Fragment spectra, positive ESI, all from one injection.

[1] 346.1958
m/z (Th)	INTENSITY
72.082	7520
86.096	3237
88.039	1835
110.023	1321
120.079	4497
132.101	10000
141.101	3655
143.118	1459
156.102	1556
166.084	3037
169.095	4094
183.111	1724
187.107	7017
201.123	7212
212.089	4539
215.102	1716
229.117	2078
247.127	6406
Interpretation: C15H28N3O6+; most likely C15H27N3O6 as [M+H]+. No structure assigned. Confidence 0.99. Eluted at 180 s.
Annotated peaks: m/z 247.127 C10H19N2O5+ (C5H9NO lost); m/z 229.117 C10H17N2O4+ (C5H11NO2 lost); m/z 215.102 C9H15N2O4+ (C6H13NO2 lost); m/z 201.123 C9H17N2O3+ (C6H11NO3 lost); m/z 187.107 C8H15N2O3+ (C7H13NO3 lost); m/z 156.102 C8H14NO2+ (C7H14N2O4 lost); m/z 143.118 C7H15N2O+; m/z 141.101 C7H13N2O+; m/z 132.101 C6H14NO2+; m/z 110.023 C5H4NO2+; m/z 88.039 C3H6NO2+; m/z 86.096 C5H12N+; m/z 72.082 C4H10N+
Chance of each structure for C15H27N3O6 [M+H]+: Val-Asp-Leu, CC(C)CC(NC(=O)C(CC(=O)O)NC(=O)C(N)C(C)C)C(=O)O 0.11; none of these 0.89

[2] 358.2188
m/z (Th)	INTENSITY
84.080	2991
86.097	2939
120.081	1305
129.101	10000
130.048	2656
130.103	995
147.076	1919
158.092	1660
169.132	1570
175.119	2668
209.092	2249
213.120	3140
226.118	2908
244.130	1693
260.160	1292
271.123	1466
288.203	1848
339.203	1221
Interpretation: Small ions: 158.092 C6H12N3O2+, 147.076 C5H11N2O3+, 120.081 C8H10N+, 86.097 C5H12N+, 84.080 C5H10N+. No confident formula. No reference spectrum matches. Eluted at 178 s.

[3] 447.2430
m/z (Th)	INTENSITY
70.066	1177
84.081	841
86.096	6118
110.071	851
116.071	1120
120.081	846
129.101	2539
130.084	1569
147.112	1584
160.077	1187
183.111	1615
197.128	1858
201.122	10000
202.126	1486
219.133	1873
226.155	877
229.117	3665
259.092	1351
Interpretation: [M+H]+ of C19H34N4O8; a weak lead is Asp-Leu-Leu-Ser, CC(C)CC(NC(=O)C(N)CC(=O)O)C(=O)NC(CC(C)C)C(=O)NC(CO)C(=O)O or something close to it. Class: Polypeptides. A better scan would help confirm this. Confidence 0.51. Eluted at 182 s.
Annotated peaks: m/z 259.092 C10H15N2O6+ (C9H20N2O2 lost); m/z 229.117 C10H17N2O4+; m/z 226.155 C11H20N3O2+; m/z 219.133 C9H19N2O4+; m/z 201.122 C9H17N2O3+; m/z 197.128 C10H17N2O2+; m/z 147.112 C6H15N2O2+; m/z 129.101 C6H13N2O+; m/z 120.081 C8H10N+; m/z 116.071 C5H10NO2+; m/z 110.071 C5H8N3+; m/z 86.096 C5H12N+; m/z 84.081 C5H10N+; m/z 70.066 C4H8N+

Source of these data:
Source given for the study: food metagenome
Mass spectrometer: maXis
Extract: ethanol-water (19:1)
Material: ground meat
Method: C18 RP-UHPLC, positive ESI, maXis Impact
Strain: conventional ground beef
Dataset: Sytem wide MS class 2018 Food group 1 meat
